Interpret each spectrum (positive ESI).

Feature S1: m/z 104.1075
- MZ=104.1073|INT=1.00 (precursor)
- MZ=60.0815|INT=0.25 (C3H10N+ (loss of C2H4O))
- MZ=58.0658|INT=0.20 (C3H8N+ (loss of C2H6O))
- MZ=60.0451|INT=0.18 (C2H6NO+ (loss of C3H8))
- MZ=87.0445|INT=0.09
- MZ=86.0605|INT=0.04
- MZ=102.0917|INT=0.03
- MZ=85.0288|INT=0.03
- MZ=56.0502|INT=0.03 (C3H6N+ (loss of C2H8O))
- MZ=69.0341|INT=0.02
Result: Best ion formula, uncertain: C5H14NO+. Possibly formed in the source. It comes off at 2.8 min.

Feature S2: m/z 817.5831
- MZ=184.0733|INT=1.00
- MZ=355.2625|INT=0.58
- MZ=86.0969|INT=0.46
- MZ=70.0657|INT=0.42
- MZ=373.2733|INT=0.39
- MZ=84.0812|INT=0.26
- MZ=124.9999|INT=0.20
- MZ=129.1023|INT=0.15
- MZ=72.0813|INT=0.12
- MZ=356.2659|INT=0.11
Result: Fragments with one fitting formula: 86.0969 C5H12N+, 84.0812 C5H10N+, 72.0813 C4H10N+, 70.0657 C4H8N+. Possible markers: 84.0812 (lysine or pipecolate immonium), 70.0657 (proline immonium). It comes off at 2.7 min.

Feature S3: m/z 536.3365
- MZ=184.0733|INT=1.00 (C5H15NO4P+)
- MZ=104.1073|INT=0.85 (C5H14NO+)
- MZ=86.0969|INT=0.54 (C5H12N+)
- MZ=124.9999|INT=0.28 (C2H6O4P+)
- MZ=518.3243|INT=0.27 (C26H49NO7P+ (loss of H2O))
- MZ=60.0815|INT=0.16 (C3H10N+)
- MZ=519.3271|INT=0.07
- MZ=70.0658|INT=0.06 (C4H8N+)
- MZ=84.0812|INT=0.06 (C5H10N+)
- MZ=71.0736|INT=0.05
Result: C26H51NO8P+; most likely C26H50NO8P as [M+H]+. No structure assigned. Likely class: Glycerophospholipids. It comes off at 2.7 min.

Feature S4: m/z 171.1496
- MZ=84.0449|INT=1.00 (C4H6NO+ (loss of C5H13N))
- MZ=72.0450|INT=0.81 (C3H6NO+ (loss of C6H13N))
- MZ=89.0714|INT=0.80 (C3H9N2O+ (loss of C6H10))
- MZ=171.1491|INT=0.79 (precursor)
- MZ=130.0499|INT=0.73
- MZ=93.0577|INT=0.34 (C6H7N+•)
- MZ=128.9508|INT=0.31
- MZ=86.0968|INT=0.27 (C5H12N+ (loss of C4H7NO))
- MZ=83.0860|INT=0.25 (C6H11+ (loss of C3H8N2O))
- MZ=92.0498|INT=0.25 (C6H6N+ (loss of C3H13NO))
Result: Best ion formula, uncertain: C9H19N2O+. It comes off at 2.7 min.

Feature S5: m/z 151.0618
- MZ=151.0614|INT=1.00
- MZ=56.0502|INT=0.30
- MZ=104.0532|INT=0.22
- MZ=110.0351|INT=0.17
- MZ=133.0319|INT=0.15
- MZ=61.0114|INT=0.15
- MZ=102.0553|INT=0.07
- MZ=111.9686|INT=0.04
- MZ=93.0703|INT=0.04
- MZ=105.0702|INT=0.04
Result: Ion formula C6H7N4O+; adduct and structure open. It comes off at 2.7 min.

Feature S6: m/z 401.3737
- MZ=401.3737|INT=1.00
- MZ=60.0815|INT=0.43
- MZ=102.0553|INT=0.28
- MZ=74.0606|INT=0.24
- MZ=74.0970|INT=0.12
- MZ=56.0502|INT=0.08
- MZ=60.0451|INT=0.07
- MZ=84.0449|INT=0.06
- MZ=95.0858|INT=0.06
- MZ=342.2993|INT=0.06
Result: Formula candidates: C23H49N2O3+, score 0.66. If right, neutral C23H48N2O3, [M+H]+. Assuming C23H49N2O3+: fragment formulas: 102.0553 C4H8NO2+, 95.0858 C7H11+, 84.0449 C4H6NO+, 74.0970 C4H12N+, 74.0606 C3H8NO+, 60.0815 C3H10N+, 60.0451 C2H6NO+, 56.0502 C3H6N+. It comes off at 2.8 min.

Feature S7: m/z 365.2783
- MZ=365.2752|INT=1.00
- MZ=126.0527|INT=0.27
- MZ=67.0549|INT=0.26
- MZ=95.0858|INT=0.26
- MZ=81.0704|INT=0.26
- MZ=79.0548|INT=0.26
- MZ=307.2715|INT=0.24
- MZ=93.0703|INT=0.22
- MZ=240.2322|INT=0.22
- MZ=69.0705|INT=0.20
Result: Fragments with one fitting formula: 95.0858 C7H11+, 93.0703 C7H9+, 81.0704 C6H9+, 79.0548 C6H7+, 69.0705 C5H9+, 67.0549 C5H7+. It comes off at 2.7 min.

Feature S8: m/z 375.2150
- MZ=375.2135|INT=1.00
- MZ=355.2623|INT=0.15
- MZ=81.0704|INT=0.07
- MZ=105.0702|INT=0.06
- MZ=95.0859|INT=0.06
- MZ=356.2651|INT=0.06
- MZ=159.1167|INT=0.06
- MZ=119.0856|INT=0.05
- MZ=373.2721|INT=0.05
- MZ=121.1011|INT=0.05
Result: Fragments with one fitting formula: 159.1167 C12H15+, 121.1011 C9H13+, 119.0856 C9H11+, 105.0702 C8H9+, 95.0859 C7H11+, 81.0704 C6H9+. It comes off at 2.7 min.

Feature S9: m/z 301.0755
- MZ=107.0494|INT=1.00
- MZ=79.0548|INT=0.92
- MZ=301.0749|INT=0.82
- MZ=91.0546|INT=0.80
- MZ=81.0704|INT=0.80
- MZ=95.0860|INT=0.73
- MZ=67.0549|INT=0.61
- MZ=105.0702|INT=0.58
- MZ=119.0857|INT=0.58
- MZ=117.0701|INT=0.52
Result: Fragments with one fitting formula: 119.0857 C9H11+, 117.0701 C9H9+, 107.0494 C7H7O+, 105.0702 C8H9+, 95.0860 C7H11+, 91.0546 C7H7+, 81.0704 C6H9+, 79.0548 C6H7+, 67.0549 C5H7+. Possible markers: 91.0546 (benzyl or tropylium). Formula candidates: C14H13N4O2S+, score 0.50; C13H17O6S+, score 0.14. It comes off at 2.7 min.

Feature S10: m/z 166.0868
- MZ=120.0809|INT=1.00 (C8H10N+ (loss of CH2O2))
- MZ=84.9602|INT=0.31
- MZ=121.0843|INT=0.08
- MZ=103.0545|INT=0.07 (C8H7+ (loss of CH5NO2))
- MZ=124.0507|INT=0.07
- MZ=166.0860|INT=0.04 (precursor)
- MZ=107.0494|INT=0.03
- MZ=131.0493|INT=0.03
- MZ=125.9863|INT=0.03
- MZ=93.0702|INT=0.03
Result: Tentatively Phenylalanine, NC(Cc1ccccc1)C(=O)O (C9H11NO2, [M+H]+). It comes off at 2.7 min.
Chance of each structure for C9H11NO2 [M+H]+: Phenylalanine, NC(Cc1ccccc1)C(=O)O, p=0.56; none of these, p=0.44

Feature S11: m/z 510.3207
- MZ=184.0733|INT=1.00 (C5H15NO4P+)
- MZ=104.1073|INT=0.92 (C5H14NO+)
- MZ=86.0969|INT=0.55 (C5H12N+)
- MZ=124.9999|INT=0.28 (C2H6O4P+)
- MZ=510.3179|INT=0.22 (precursor)
- MZ=60.0815|INT=0.17 (C3H10N+)
- MZ=70.0657|INT=0.12 (C4H8N+)
- MZ=492.3082|INT=0.09 (C24H47NO7P+ (loss of H2O))
- MZ=84.0812|INT=0.09 (C5H10N+)
- MZ=185.0772|INT=0.06
Result: Tentatively the lipid LPC 16:1;O (C24H48NO8P, [M+H]+). It comes off at 2.7 min.

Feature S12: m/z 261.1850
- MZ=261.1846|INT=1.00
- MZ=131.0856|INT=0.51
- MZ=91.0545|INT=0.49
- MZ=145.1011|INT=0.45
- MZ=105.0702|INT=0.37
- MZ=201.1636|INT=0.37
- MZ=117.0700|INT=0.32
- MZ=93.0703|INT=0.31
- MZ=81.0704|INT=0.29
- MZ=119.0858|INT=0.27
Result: Losses from the precursor: C2H4O2 to 201.1636. Fragments with one fitting formula: 145.1011 C11H13+, 131.0856 C10H11+, 119.0858 C9H11+, 117.0700 C9H9+, 105.0702 C8H9+, 93.0703 C7H9+, 91.0545 C7H7+, 81.0704 C6H9+. Possible markers: 91.0545 (benzyl or tropylium). It comes off at 2.8 min.

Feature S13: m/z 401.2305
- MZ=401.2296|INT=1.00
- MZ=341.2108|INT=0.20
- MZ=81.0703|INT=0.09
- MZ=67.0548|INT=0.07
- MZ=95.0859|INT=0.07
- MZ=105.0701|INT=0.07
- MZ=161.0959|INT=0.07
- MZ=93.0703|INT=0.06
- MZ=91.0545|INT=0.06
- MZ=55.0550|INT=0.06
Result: Losses from the precursor: C2H4O2 to 341.2108. Fragments with one fitting formula: 105.0701 C8H9+, 95.0859 C7H11+, 93.0703 C7H9+, 91.0545 C7H7+, 81.0703 C6H9+, 67.0548 C5H7+, 55.0550 C4H7+. Possible markers: 91.0545 (benzyl or tropylium). It comes off at 2.7 min.

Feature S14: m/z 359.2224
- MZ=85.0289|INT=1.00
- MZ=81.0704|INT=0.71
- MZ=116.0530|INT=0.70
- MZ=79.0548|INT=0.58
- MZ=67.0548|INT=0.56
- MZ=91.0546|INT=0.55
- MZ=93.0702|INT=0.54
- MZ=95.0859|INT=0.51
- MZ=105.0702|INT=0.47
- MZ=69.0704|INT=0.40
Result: Fragments with one fitting formula: 105.0702 C8H9+, 95.0859 C7H11+, 93.0702 C7H9+, 91.0546 C7H7+, 85.0289 C4H5O2+, 81.0704 C6H9+, 79.0548 C6H7+, 69.0704 C5H9+, 67.0548 C5H7+. Possible markers: 91.0546 (benzyl or tropylium). It comes off at 2.7 min.

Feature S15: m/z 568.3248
- MZ=184.0733|INT=1.00 (C5H15NO4P+)
- MZ=104.1073|INT=0.69 (C5H14NO+)
- MZ=86.0969|INT=0.37 (C5H12N+)
- MZ=124.9999|INT=0.19 (C2H6O4P+)
- MZ=59.0737|INT=0.13
- MZ=423.2377|INT=0.13 (C23H35O7+)
- MZ=60.0815|INT=0.11 (C3H10N+)
- MZ=58.0658|INT=0.11 (C3H8N+)
- MZ=312.1203|INT=0.07 (C11H23NO7P+)
- MZ=185.0768|INT=0.05
Result: Tentatively the lipid PC 18:1;O2 (C26H50NO10P, [M+H]+). It comes off at 2.8 min.

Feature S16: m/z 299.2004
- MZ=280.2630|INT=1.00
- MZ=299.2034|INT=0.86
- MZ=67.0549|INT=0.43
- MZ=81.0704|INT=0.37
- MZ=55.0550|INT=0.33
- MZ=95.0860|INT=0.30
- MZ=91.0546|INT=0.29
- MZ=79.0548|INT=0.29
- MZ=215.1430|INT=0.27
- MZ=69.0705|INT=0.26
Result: Fragments with one fitting formula: 95.0860 C7H11+, 91.0546 C7H7+, 81.0704 C6H9+, 79.0548 C6H7+, 69.0705 C5H9+, 67.0549 C5H7+, 55.0550 C4H7+. Possible markers: 91.0546 (benzyl or tropylium). It comes off at 2.8 min.

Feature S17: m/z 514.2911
- MZ=104.1073|INT=1.00 (C5H14NO+)
- MZ=86.0968|INT=0.66 (C5H12N+)
- MZ=184.0733|INT=0.61 (C5H15NO4P+)
- MZ=457.2321|INT=0.37
- MZ=146.9817|INT=0.34
- MZ=124.9999|INT=0.22 (C2H6O4P+)
- MZ=512.3347|INT=0.15
- MZ=60.0815|INT=0.13 (C3H10N+)
- MZ=69.0705|INT=0.12 (C5H9+)
- MZ=455.2162|INT=0.11
Result: Tentatively the lipid LPC 18:5 (C26H44NO7P, [M+H]+). A better scan would help confirm this. It comes off at 2.8 min.

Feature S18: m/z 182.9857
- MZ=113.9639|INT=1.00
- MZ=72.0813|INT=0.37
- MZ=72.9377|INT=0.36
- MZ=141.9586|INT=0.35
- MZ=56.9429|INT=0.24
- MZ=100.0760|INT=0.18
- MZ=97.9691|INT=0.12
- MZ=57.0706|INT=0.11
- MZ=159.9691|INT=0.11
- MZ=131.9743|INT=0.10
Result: Likely inorganic or metal-containing ion. It comes off at 2.7 min.

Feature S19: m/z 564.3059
- MZ=104.1073|INT=1.00 (C5H14NO+)
- MZ=505.2324|INT=0.29 (C25H39NaO7P+ (loss of C3H9N))
- MZ=86.0969|INT=0.25 (C5H12N+)
- MZ=564.3041|INT=0.12 (precursor)
- MZ=146.9816|INT=0.11 (C2H5NaO4P+)
- MZ=184.0730|INT=0.10
- MZ=506.2359|INT=0.08
- MZ=60.0815|INT=0.06 (C3H10N+)
- MZ=105.1106|INT=0.06
- MZ=91.0547|INT=0.04 (C7H7+)
Result: Tentatively the lipid LPC 20:5 (C28H48NO7P, [M+Na]+). It comes off at 2.8 min.

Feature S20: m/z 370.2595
- MZ=95.0859|INT=1.00 (C7H11+)
- MZ=81.0704|INT=0.99 (C6H9+)
- MZ=147.1167|INT=0.78 (C11H15+)
- MZ=105.0701|INT=0.68 (C8H9+)
- MZ=109.1014|INT=0.68 (C8H13+)
- MZ=67.0548|INT=0.68 (C5H7+)
- MZ=161.1323|INT=0.63 (C12H17+)
- MZ=93.0703|INT=0.58 (C7H9+)
- MZ=135.1168|INT=0.58 (C10H15+)
- MZ=107.0858|INT=0.53 (C8H11+)
Result: C20H36NO5+; most likely C20H32O5 as [M+NH4]+. No structure assigned. It comes off at 2.7 min.
Chance of each structure for C20H32O5 [M+NH4]+: Prostaglandin H2, CCCCCC(O)C=CC1C2CC(OO2)C1CC=CCCCC(=O)O, p=0.32; 14-deoxy-17-hydroxyandrographolide, CC1(CO)C(O)CCC2(C)C(CCC3=CCOC3=O)C(CO)CCC12, p=0.08; CC1CCC2C(C)(CO)C(O)CCC2(C)C12CCC1(COC(=O)C1)O2, p=0.04; none of these, p=0.56

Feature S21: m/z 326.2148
- MZ=81.0704|INT=1.00 (C6H9+)
- MZ=95.0859|INT=0.45 (C7H11+)
- MZ=122.0271|INT=0.29 (C3H8NO2S+)
- MZ=93.0703|INT=0.29 (C7H9+)
- MZ=67.0548|INT=0.27 (C5H7+)
- MZ=109.1014|INT=0.25 (C8H13+)
- MZ=121.1013|INT=0.24 (C9H13+)
- MZ=69.0704|INT=0.23 (C5H9+)
- MZ=79.0547|INT=0.22 (C6H7+)
- MZ=107.0858|INT=0.22 (C8H11+)
Result: Tentatively S-farnesylcysteine, CC(C)=CCCC(C)=CCCC(C)=CCSCC(N)C(=O)O (C18H31NO2S, [M+H]+). Likely class: Prenol lipids. It comes off at 2.8 min.
Chance of each structure for C18H31NO2S [M+H]+: S-farnesylcysteine, CC(C)=CCCC(C)=CCCC(C)=CCSCC(N)C(=O)O, p=0.65; CC(C)=CCCC(C)=CCCC(C)=CCNC(CS)C(=O)O, p=0.08; none of these, p=0.27

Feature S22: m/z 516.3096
- MZ=184.0732|INT=1.00 (C5H15NO4P+)
- MZ=104.1073|INT=0.43 (C5H14NO+)
- MZ=86.0969|INT=0.42 (C5H12N+)
- MZ=124.9999|INT=0.26 (C2H6O4P+)
- MZ=60.0815|INT=0.10 (C3H10N+)
- MZ=516.3071|INT=0.05 (precursor)
- MZ=146.9818|INT=0.04
- MZ=71.0735|INT=0.04
- MZ=457.2315|INT=0.03
- MZ=98.9845|INT=0.03
Result: Tentatively the lipid LPC 18:4 (C26H46NO7P, [M+H]+). It comes off at 2.8 min.

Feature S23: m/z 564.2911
- MZ=104.1073|INT=1.00 (C5H14NO+)
- MZ=86.0969|INT=0.48 (C5H12N+)
- MZ=184.0733|INT=0.46
- MZ=146.9817|INT=0.30 (C2H5NaO4P+)
- MZ=206.0552|INT=0.25 (C5H14NNaO4P+)
- MZ=124.9998|INT=0.12
- MZ=70.0657|INT=0.10 (C4H8N+)
- MZ=321.0943|INT=0.10 (C9H22O10P+)
- MZ=375.1173|INT=0.09 (C14H25NaO8P+)
- MZ=334.1023|INT=0.09 (C11H22NNaO7P+)
Result: Best ion formula, uncertain: C24H48NNaO10P+. This ion alone may not settle the call. It comes off at 2.8 min.

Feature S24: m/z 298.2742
- MZ=280.2630|INT=1.00 (C18H34NO+ (loss of H2O))
- MZ=145.1011|INT=0.39 (C11H13+)
- MZ=81.0704|INT=0.27 (C6H9+)
- MZ=67.0548|INT=0.25 (C5H7+)
- MZ=95.0859|INT=0.24 (C7H11+)
- MZ=55.0550|INT=0.23 (C4H7+)
- MZ=69.0704|INT=0.20 (C5H9+)
- MZ=281.2666|INT=0.19
- MZ=56.0502|INT=0.18 (C3H6N+)
- MZ=93.0703|INT=0.14 (C7H9+)
Result: Tentatively the lipid SPB 18:2;O2 (C18H35NO2, [M+H]+). It comes off at 2.8 min.

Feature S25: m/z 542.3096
- MZ=184.0733|INT=1.00 (C5H15NO4P+)
- MZ=104.1073|INT=0.65 (C5H14NO+)
- MZ=86.0969|INT=0.39 (C5H12N+)
- MZ=124.9999|INT=0.22 (C2H6O4P+)
- MZ=59.0736|INT=0.14
- MZ=60.0815|INT=0.13 (C3H10N+)
- MZ=58.0658|INT=0.10 (C3H8N+)
- MZ=299.1125|INT=0.10
- MZ=185.0770|INT=0.05
- MZ=312.1201|INT=0.05 (C11H23NO7P+)
Result: Tentatively the lipid PC 16:0;O2 (C24H48NO10P, [M+H]+). It comes off at 2.8 min.

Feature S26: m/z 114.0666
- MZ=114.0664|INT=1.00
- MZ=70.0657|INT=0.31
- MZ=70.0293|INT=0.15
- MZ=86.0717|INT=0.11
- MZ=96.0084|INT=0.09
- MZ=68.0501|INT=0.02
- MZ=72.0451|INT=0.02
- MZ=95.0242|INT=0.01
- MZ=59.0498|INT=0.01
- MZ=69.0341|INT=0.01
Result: C4H8N3O+; most likely C4H7N3O as [M+H]+. No structure assigned. It comes off at 2.8 min.

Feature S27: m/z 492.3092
- MZ=104.1073|INT=1.00 (C5H14NO+)
- MZ=184.0732|INT=0.95 (C5H15NO4P+)
- MZ=86.0968|INT=0.53 (C5H12N+)
- MZ=124.9998|INT=0.25 (C2H6O4P+)
- MZ=492.3076|INT=0.23 (precursor)
- MZ=60.0814|INT=0.14 (C3H10N+)
- MZ=432.2196|INT=0.10
- MZ=146.9817|INT=0.09
- MZ=105.1105|INT=0.07
- MZ=71.0735|INT=0.06
Result: Tentatively the lipid LPC 16:2 (C24H46NO7P, [M+H]+). It comes off at 2.8 min.

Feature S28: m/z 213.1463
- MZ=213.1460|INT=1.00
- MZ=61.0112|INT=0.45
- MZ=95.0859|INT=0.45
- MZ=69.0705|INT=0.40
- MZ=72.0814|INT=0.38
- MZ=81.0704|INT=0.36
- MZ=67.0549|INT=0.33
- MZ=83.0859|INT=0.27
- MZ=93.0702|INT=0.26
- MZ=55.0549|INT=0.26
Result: No confident match or formula. It comes off at 2.7 min.

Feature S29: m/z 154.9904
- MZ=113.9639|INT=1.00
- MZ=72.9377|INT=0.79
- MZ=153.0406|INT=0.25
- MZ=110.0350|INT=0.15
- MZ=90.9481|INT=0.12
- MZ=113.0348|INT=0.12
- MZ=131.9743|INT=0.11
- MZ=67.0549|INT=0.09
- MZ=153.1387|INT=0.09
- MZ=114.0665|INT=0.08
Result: Probably not a sample metabolite as such: iron adduct ion, FeC4H7N2O+. It comes off at 2.8 min.

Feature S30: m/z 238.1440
- MZ=178.1226|INT=1.00 (C11H16NO+ (loss of C2H4O2))
- MZ=238.1435|INT=0.78 (precursor)
- MZ=136.1121|INT=0.16 (C9H14N+)
- MZ=109.0651|INT=0.11 (C7H9O+)
- MZ=179.1262|INT=0.11
- MZ=81.0704|INT=0.06 (C6H9+)
- MZ=91.0547|INT=0.06 (C7H7+)
- MZ=67.0549|INT=0.05 (C5H7+)
- MZ=119.0858|INT=0.05 (C9H11+)
- MZ=137.0963|INT=0.05 (C9H13O+)
Result: C13H20NO3+; most likely C13H19NO3 as [M+H]+. No structure assigned. It comes off at 2.7 min.

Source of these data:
Organism: Mus musculus
Acquired on: Q Exactive Plus
Study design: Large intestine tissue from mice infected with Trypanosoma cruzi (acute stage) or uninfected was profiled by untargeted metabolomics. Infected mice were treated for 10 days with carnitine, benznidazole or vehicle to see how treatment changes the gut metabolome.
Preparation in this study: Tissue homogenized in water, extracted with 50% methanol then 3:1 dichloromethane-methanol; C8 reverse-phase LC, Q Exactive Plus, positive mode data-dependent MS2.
Time: 10 days of treatment
Material: large intestine tissue
Health: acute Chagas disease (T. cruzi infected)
Treatment: carnitine
Intestine segment position: C
Project: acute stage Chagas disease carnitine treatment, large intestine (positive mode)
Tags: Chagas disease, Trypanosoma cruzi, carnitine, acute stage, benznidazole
